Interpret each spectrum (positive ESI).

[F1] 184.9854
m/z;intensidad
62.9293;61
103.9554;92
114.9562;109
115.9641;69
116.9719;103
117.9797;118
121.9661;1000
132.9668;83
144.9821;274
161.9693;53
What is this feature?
Reads as inorganic or metal-containing ion. tR 5.6 min.

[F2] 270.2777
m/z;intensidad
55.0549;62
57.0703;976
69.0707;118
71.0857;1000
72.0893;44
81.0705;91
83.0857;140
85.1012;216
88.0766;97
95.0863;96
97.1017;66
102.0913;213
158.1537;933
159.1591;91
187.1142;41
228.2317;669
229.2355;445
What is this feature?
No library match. Candidate ion formulas, none certain: C17H36NO+, score 0.62. Top candidate: [M+H]+ of C17H35NO. Assuming C17H36NO+: assigned ions: 228.2317 C14H30NO+, 158.1537 C9H20NO+, 102.0913 C5H12NO+, 97.1017 C7H13+, 95.0863 C7H11+, 88.0766 C4H10NO+, 85.1012 C6H13+, 83.0857 C6H11+, 81.0705 C6H9+, 71.0857 C5H11+, 69.0707 C5H9+, 57.0703 C4H9+, 55.0549 C4H7+. Mass differences fit C3H6 to 228.2317. tR 5.6 min.

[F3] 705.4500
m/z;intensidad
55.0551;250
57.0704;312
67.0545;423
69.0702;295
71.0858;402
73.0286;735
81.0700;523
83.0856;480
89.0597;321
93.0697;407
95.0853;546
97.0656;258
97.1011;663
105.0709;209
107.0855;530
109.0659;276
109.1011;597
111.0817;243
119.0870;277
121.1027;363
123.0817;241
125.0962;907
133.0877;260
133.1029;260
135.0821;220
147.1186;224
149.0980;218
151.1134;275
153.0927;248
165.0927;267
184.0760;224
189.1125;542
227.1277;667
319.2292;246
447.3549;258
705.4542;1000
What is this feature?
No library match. Formula: undetermined. Fragments with one fitting formula: 121.1027 C9H13+, 111.0817 C7H11O+, 109.1011 C8H13+, 109.0659 C7H9O+, 107.0855 C8H11+, 97.1011 C7H13+, 89.0597 C4H9O2+, 83.0856 C6H11+, 81.0700 C6H9+, 73.0286 C3H5O2+, 71.0858 C5H11+, 69.0702 C5H9+, 67.0545 C5H7+, 57.0704 C4H9+, 55.0551 C4H7+. tR 5.5 min.

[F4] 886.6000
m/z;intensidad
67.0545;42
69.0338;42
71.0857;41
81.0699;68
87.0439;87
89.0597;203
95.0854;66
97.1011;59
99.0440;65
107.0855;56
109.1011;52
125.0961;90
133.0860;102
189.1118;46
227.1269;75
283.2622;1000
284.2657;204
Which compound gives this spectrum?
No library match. Formula: undetermined. Fragments with one fitting formula: 109.1011 C8H13+, 107.0855 C8H11+, 97.1011 C7H13+, 89.0597 C4H9O2+, 87.0439 C4H7O2+, 81.0699 C6H9+. tR 5.6 min.

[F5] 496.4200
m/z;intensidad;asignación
55.0550;58;C4H7+
57.0703;425;C4H9+
67.0550;68;C5H7+
69.0701;138;C5H9+
71.0857;465;C5H11+
81.0700;180;C6H9+
83.0856;109;C6H11+
85.1012;384;C6H13+
89.0597;1000;
93.0698;80;C7H9+
95.0499;67;C6H7O+
95.0855;151;C7H11+
97.0657;69;C6H9O+
97.1012;117;C7H13+
99.0439;86;C5H7O2+
99.0813;57;C6H11O+
105.0709;56;C8H9+
107.0853;82;C8H11+
109.0649;74;C7H9O+
109.1011;107;C8H13+
111.0816;67;C7H11O+
119.0870;70;C9H11+
121.1011;80;C9H13+
123.0817;71;
125.0960;83;
133.0860;565;
133.1029;83;
135.1186;66;
137.0979;61;
147.1186;66;
151.1136;71;
177.1124;197;
211.1358;58;
283.1745;268;C12H27O7+
447.3459;116;
479.3969;149;C26H55O7+
Which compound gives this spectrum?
Tentatively 3,6,9,12,15,18-Hexaoxadotriacontan-1-ol, CCCCCCCCCCCCCCOCCOCCOCCOCCOCCOCCO or a related isomer (C26H54O7, [M+NH4]+). Likely class: Organooxygen compounds. tR 5.5 min.
Chance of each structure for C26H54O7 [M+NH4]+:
3,6,9,12,15,18-Hexaoxadotriacontan-1-ol, CCCCCCCCCCCCCCOCCOCCOCCOCCOCCOCCO 0.64
other 0.36

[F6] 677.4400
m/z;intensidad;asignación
57.0703;379;C4H9+
67.0545;383;C5H7+
69.0707;342;C5H9+
71.0857;358;C5H11+
81.0698;651;C6H9+
83.0856;475;C6H11+
89.0597;487;C4H9O2+
93.0697;475;C7H9+
95.0854;701;C7H11+
97.0656;293;C6H9O+
97.1010;573;C7H13+
99.0812;306;C6H11O+
105.0708;324;C8H9+
107.0854;798;C8H11+
109.0660;257;C7H9O+
109.1012;771;C8H13+
111.0814;280;C7H11O+
119.0869;289;C9H11+
121.1014;445;C9H13+
123.0816;328;
125.0961;901;
133.1028;321;
135.0820;281;
135.1186;271;
143.1082;252;
145.1011;401;C11H13+
147.1167;359;C11H15+
149.0977;345;
149.1346;251;
153.0927;266;
155.1081;255;C9H15O2+
163.1138;267;
189.1143;372;
227.1270;442;
447.3552;315;
677.4426;1000;C33H66NaO12+ precursor
Identity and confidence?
Best ion formula, uncertain: C33H66NaO12+. Another ion of the same compound would help confirm this. tR 5.6 min.

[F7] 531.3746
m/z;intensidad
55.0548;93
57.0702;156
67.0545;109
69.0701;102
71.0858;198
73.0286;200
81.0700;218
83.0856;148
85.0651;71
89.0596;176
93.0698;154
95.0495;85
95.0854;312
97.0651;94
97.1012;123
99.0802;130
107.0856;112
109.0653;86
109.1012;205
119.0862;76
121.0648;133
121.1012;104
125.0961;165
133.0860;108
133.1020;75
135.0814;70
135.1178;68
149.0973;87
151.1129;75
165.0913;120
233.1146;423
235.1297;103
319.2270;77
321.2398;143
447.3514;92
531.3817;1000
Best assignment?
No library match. Formula: undetermined. Fragments with one fitting formula: 151.1129 C10H15O+, 135.1178 C10H15+, 135.0814 C9H11O+, 133.1020 C10H13+, 121.1012 C9H13+, 119.0862 C9H11+, 109.1012 C8H13+, 107.0856 C8H11+, 97.1012 C7H13+, 93.0698 C7H9+, 89.0596 C4H9O2+, 83.0856 C6H11+, 81.0700 C6H9+, 73.0286 C3H5O2+, 71.0858 C5H11+, 69.0701 C5H9+, 67.0545 C5H7+, 57.0702 C4H9+, 55.0548 C4H7+. tR 5.5 min.

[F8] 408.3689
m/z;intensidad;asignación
57.0703;227;C4H9+
71.0857;251;C5H11+
81.0699;49;C6H9+
85.1011;176;C6H13+
89.0596;1000;
90.0628;50;
97.1010;42;C7H13+
107.0702;91;C4H11O3+
133.0859;467;
151.0963;64;C6H15O4+
177.1122;99;
184.0733;90;
195.1228;515;C8H19O5+
196.1264;51;
391.3416;194;C22H47O5+
392.3461;61;
Identity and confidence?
Tentatively 2-[2-[2-(2-tetradecoxyethoxy)ethoxy]ethoxy]ethanol, CCCCCCCCCCCCCCOCCOCCOCCOCCO or a related isomer (C22H46O5, [M+NH4]+). Likely class: Organooxygen compounds. tR 5.6 min.
Chance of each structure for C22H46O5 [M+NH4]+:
2-[2-[2-(2-tetradecoxyethoxy)ethoxy]ethoxy]ethanol, CCCCCCCCCCCCCCOCCOCCOCCOCCO 0.69
other 0.31

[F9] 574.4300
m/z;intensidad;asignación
57.0703;585;C4H9+
67.0550;341;C5H7+
69.0707;323;C5H9+
71.0857;1000;C5H11+
73.0286;984;C3H5O2+
81.0699;860;C6H9+
83.0856;458;C6H11+
85.1012;442;C6H13+
89.0597;653;
93.0697;446;C7H9+
95.0499;295;C6H7O+
95.0855;943;C7H11+
97.0657;317;C6H9O+
97.1010;353;C7H13+
107.0853;519;C8H11+
109.1011;567;C8H13+
111.0441;357;C6H7O2+
111.0817;272;C7H11O+
121.1015;558;C9H13+
125.0976;466;
133.0860;396;
133.1027;305;C10H13+
135.0820;274;
135.1185;493;
145.1014;347;C11H13+
149.0978;334;
163.1139;580;
173.0981;271;
181.1220;380;C11H17O2+
191.1064;548;C12H15O2+
209.1199;403;
227.1276;632;C12H19O4+
265.1429;854;C15H21O4+
283.1532;877;C15H23O5+
313.2730;677;C19H37O3+
539.3961;560;C31H55O7+
Annotation?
Best ion formula, uncertain: C31H60NO8+. This scan alone may not settle the call. tR 5.6 min.

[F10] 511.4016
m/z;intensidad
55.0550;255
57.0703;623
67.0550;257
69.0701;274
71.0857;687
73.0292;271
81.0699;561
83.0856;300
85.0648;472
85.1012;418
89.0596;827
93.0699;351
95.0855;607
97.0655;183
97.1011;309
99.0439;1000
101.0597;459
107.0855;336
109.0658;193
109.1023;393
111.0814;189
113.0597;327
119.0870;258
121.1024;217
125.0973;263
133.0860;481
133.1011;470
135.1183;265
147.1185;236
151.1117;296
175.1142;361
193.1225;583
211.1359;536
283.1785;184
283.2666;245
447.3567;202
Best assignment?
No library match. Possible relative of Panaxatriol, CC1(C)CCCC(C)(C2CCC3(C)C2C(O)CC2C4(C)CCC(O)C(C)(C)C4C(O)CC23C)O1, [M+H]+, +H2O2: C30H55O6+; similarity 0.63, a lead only. Formula: undetermined. Fragments with one fitting formula: 135.1183 C10H15+, 133.1011 C10H13+, 121.1024 C9H13+, 109.1023 C8H13+, 109.0658 C7H9O+, 107.0855 C8H11+, 97.1011 C7H13+, 95.0855 C7H11+, 93.0699 C7H9+, 89.0596 C4H9O2+, 85.1012 C6H13+, 83.0856 C6H11+, 81.0699 C6H9+, 73.0292 C3H5O2+, 71.0857 C5H11+, 69.0701 C5H9+, 67.0550 C5H7+, 57.0703 C4H9+, 55.0550 C4H7+. tR 5.6 min.

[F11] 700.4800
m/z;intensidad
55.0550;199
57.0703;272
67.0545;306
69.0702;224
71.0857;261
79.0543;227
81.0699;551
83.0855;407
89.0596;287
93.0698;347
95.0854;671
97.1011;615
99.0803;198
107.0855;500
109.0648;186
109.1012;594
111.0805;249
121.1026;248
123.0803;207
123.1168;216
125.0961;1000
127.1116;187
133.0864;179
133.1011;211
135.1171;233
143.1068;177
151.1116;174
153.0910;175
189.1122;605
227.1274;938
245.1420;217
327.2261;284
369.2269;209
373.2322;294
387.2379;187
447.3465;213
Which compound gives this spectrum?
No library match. Formula: undetermined. Fragments with one fitting formula: 135.1171 C10H15+, 133.1011 C10H13+, 123.1168 C9H15+, 121.1026 C9H13+, 109.1012 C8H13+, 107.0855 C8H11+, 97.1011 C7H13+, 93.0698 C7H9+, 89.0596 C4H9O2+, 83.0855 C6H11+, 81.0699 C6H9+, 79.0543 C6H7+, 71.0857 C5H11+, 69.0702 C5H9+, 67.0545 C5H7+, 57.0703 C4H9+, 55.0550 C4H7+. tR 5.5 min.

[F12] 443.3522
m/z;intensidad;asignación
55.0550;76;C4H7+
57.0702;228;C4H9+
69.0701;182;C5H9+
71.0858;281;C5H11+
81.0699;283;C6H9+
83.0855;175;C6H11+
85.1012;164;C6H13+
93.0698;95;C7H9+
95.0854;303;C7H11+
97.1010;170;C7H13+
105.0709;78;C8H9+
107.0856;121;C8H11+
109.1011;205;C8H13+
119.0869;75;C9H11+
121.1012;86;C9H13+
123.1168;107;C9H15+
125.0977;76;
127.0752;105;C7H11O2+
133.1013;124;C10H13+
135.1169;116;C10H15+
145.1010;90;C11H13+
147.1170;109;C11H15+
149.1346;75;
151.1485;105;C11H19+
173.0985;76;
183.1168;107;C14H15+
185.1350;74;
197.1332;90;C15H17+
199.1513;76;
211.1479;91;C16H19+
239.1794;251;C18H23+
257.1931;172;
285.1841;93;C19H25O2+
379.3360;82;C28H43+
425.3417;184;C29H45O2+
443.3524;1000;C29H47O3+ precursor
Identity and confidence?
Likely formula C29H46O3 ([M+H]+, ion C29H47O3+). This scan alone may not settle the call. tR 5.6 min.
Chance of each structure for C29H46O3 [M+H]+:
C=C(C)C1CCC2(C)CCC3(C)C(CCC4C5(C)C(O)OC(=O)C(C)(C)C5CCC43C)C12 0.07
CC1(C)CCC23CCC4C5(C)CCC6C(C)(C)C(O)CCC6(C)C5CCC4(OC2=O)C3C1 0.03
other 0.90

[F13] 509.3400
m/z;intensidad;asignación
57.0702;71;C4H9+
69.0706;26;C5H9+
71.0858;79;C5H11+
73.0287;56;C3H5O2+
81.0699;47;C6H9+
83.0862;33;C6H11+
85.1011;46;C6H13+
89.0597;123;
93.0707;30;C7H9+
95.0497;19;C6H7O+
95.0854;54;C7H11+
97.0658;21;C6H9O+
97.1019;33;C7H13+
99.0440;41;C5H7O2+
101.0605;20;C5H9O2+
107.0866;31;C8H11+
109.0660;25;C7H9O+
109.1014;44;C8H13+
119.0865;22;C9H11+
121.1024;30;C9H13+
125.0977;25;
127.1133;33;
133.0860;75;
133.1010;34;C10H13+
135.0821;20;
147.1184;24;
149.0982;27;
149.1339;19;C11H17+
151.1132;20;C10H15O+
163.1131;20;C11H15O+
175.1144;24;
193.1228;37;C12H17O2+
197.0787;74;C8H14NaO4+
209.1197;21;
447.3550;30;
509.3433;1000;C27H50NaO7+ precursor
Best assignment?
Best ion formula, uncertain: C27H50NaO7+. tR 5.7 min.

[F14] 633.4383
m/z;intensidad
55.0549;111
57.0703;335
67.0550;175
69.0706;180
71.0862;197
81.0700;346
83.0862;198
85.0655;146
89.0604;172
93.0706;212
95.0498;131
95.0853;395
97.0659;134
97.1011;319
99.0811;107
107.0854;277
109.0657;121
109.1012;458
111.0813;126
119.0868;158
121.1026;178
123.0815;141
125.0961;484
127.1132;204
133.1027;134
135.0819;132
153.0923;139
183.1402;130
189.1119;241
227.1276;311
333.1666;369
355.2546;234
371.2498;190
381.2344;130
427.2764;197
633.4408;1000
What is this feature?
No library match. Formula: undetermined. Fragments with one fitting formula: 127.1132 C8H15O+, 121.1026 C9H13+, 109.1012 C8H13+, 97.1011 C7H13+, 97.0659 C6H9O+, 93.0706 C7H9+, 89.0604 C4H9O2+, 83.0862 C6H11+, 81.0700 C6H9+, 71.0862 C5H11+, 69.0706 C5H9+, 67.0550 C5H7+, 57.0703 C4H9+, 55.0549 C4H7+. tR 5.6 min.

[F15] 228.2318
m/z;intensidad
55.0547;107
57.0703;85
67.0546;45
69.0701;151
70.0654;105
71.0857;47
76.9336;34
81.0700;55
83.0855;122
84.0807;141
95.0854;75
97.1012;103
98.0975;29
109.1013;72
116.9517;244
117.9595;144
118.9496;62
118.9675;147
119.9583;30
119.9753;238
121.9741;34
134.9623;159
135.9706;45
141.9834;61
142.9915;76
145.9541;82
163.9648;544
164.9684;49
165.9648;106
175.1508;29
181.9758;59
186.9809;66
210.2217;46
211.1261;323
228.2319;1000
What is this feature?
Likely formula C14H29NO ([M+H]+, ion C14H30NO+). Much of the strong signal is not assigned to this ion. tR 5.6 min.

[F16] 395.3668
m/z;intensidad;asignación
57.0702;668;C4H9+
67.0550;317;C5H7+
69.0701;408;C5H9+
71.0857;666;C5H11+
81.0698;908;C6H9+
83.0854;376;C6H11+
85.1011;640;C6H13+
89.0598;500;
93.0707;268;C7H9+
95.0855;602;C7H11+
97.1011;461;C7H13+
105.0698;411;C8H9+
107.0854;425;C8H11+
109.1022;329;C8H13+
111.1177;300;C8H15+
117.0705;110;C9H9+
119.0868;268;C9H11+
121.1025;281;C9H13+
123.1181;223;C9H15+
131.0867;222;C10H11+
133.0860;414;
133.1010;546;C10H13+
135.1180;212;C10H15+
137.1339;118;C10H17+
145.1030;709;
147.1171;519;C11H15+
149.1334;109;C11H17+
157.1028;204;
159.1187;755;
161.1342;302;
173.1346;254;
187.1497;109;C14H19+
239.1498;129;
349.2383;109;
379.3132;904;
395.3676;1000;C29H47+ precursor
Which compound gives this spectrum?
Likely formula C29H50O2 ([M+H-2H2O]+, ion C29H47+). tR 5.6 min.

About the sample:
Sample origin: Homo sapiens
Mass spectrometer: Q Exactive
Preparation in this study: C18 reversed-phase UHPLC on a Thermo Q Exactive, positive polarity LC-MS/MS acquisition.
Method: C18 RP-UHPLC, positive mode, Q Exactive
Material: feces
Dataset: ONR HumanStudy
Tags: Sleep
Repository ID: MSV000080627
